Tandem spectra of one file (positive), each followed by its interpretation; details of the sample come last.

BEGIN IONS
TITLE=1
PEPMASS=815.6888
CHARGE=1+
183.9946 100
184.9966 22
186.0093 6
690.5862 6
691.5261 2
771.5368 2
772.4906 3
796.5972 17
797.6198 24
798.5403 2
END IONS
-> Ion formula probably C47H94N2O6P+. The selected precursor is its M+2 isotope peak. Retention time: 1367 s.

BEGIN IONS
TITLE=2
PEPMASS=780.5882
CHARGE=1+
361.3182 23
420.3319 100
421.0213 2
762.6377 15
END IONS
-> Ion formula probably C45H83NO7P+. This scan alone may not settle the call. Retention time: 1372 s.

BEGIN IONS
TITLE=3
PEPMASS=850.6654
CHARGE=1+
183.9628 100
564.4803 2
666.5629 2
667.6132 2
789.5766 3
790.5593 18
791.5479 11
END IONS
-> Ion formula probably C50H93NO7P+. This scan alone may not settle the call. Retention time: 1369 s.

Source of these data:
Source: Homo sapiens
Preparation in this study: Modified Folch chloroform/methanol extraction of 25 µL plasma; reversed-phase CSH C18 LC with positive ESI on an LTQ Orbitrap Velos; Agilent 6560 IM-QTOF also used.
This injection: extract: modified Folch chloroform/methanol; method: LC-MS positive mode, Orbitrap Velos, CSH column; material: plasma
Data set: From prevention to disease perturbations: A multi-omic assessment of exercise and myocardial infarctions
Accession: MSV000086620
